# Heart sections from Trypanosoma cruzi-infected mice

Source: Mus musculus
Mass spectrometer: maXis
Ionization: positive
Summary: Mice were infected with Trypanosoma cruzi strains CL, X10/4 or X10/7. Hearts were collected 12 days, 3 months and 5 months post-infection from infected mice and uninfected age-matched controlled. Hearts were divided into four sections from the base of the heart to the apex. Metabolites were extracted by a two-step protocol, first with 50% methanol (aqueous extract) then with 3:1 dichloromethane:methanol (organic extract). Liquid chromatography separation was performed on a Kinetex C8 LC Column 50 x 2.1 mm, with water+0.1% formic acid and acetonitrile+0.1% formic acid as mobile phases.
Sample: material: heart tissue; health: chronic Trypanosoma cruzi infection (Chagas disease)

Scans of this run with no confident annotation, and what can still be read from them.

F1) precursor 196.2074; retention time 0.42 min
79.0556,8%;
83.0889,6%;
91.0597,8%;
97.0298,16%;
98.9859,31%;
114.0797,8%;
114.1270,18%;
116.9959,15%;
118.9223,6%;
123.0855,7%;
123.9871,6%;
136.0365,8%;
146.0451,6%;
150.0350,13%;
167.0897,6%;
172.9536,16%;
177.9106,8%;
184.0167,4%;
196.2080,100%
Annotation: No confident match or formula.

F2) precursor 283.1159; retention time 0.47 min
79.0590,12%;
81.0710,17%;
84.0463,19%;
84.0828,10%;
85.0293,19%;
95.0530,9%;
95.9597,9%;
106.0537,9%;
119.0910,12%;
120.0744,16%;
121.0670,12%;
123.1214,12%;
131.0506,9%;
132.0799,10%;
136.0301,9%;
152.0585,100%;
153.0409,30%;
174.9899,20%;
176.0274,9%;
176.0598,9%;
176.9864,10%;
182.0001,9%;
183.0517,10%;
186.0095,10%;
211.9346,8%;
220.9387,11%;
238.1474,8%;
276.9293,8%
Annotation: Fragments with one fitting formula: 85.0293 C4H5O2+, 81.0710 C6H9+.

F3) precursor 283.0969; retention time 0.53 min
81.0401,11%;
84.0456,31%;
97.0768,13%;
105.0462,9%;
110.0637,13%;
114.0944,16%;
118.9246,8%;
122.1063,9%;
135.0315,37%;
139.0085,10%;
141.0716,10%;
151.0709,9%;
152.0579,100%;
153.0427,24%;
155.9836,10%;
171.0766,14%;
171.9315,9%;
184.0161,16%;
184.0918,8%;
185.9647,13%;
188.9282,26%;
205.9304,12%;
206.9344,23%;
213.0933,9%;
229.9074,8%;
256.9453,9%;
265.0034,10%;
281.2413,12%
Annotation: Fragments with one fitting formula: 97.0768 C5H9N2+, 84.0456 C4H6NO+.

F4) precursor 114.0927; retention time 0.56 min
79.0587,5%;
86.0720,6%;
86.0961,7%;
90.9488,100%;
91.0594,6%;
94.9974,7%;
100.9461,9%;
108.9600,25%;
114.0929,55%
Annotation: Ion formula probably C6H12NO+. This scan alone may not settle the call. Some main peaks are unassigned, so the spectrum may be mixed.

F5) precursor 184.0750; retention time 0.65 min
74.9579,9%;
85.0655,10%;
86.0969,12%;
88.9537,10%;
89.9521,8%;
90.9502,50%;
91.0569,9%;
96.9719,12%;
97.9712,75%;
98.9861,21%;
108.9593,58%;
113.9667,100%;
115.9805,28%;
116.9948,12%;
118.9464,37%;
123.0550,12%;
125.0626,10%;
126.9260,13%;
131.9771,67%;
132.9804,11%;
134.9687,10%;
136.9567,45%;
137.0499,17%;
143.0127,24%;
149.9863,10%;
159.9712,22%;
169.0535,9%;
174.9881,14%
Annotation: Ion formula probably C5H15NO4P+. This scan alone may not settle the call. Some main peaks are unassigned, so the spectrum may be mixed.

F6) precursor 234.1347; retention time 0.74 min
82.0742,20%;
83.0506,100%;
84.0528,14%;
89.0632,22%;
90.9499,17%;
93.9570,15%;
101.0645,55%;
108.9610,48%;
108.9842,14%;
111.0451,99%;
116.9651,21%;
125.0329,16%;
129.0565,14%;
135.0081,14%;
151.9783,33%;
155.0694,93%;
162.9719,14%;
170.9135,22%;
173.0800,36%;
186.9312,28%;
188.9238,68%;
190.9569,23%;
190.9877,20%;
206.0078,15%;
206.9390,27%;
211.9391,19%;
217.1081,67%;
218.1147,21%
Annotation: Ion formula probably C10H20NO5+. Some main peaks are unassigned, so the spectrum may be mixed.

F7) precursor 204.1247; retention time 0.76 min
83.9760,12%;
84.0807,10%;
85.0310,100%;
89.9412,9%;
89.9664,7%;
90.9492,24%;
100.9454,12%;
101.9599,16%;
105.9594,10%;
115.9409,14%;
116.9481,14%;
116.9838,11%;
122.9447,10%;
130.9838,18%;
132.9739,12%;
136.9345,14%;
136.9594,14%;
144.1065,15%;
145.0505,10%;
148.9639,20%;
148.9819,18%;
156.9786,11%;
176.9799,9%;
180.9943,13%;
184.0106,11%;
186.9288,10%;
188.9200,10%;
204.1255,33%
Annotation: Ion formula C9H18NO4+; adduct and structure open. This scan alone may not settle the call. Some main peaks are unassigned, so the spectrum may be mixed.

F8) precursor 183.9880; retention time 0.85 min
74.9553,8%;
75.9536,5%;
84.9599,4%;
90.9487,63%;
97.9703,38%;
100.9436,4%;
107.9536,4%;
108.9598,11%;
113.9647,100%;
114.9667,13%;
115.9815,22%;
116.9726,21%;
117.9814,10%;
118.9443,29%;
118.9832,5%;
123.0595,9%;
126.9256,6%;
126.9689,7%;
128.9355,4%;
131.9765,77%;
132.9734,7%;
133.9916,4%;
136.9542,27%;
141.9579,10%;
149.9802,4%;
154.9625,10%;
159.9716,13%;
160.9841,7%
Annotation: Reads as inorganic or metal-containing ion. (p = 0.80)
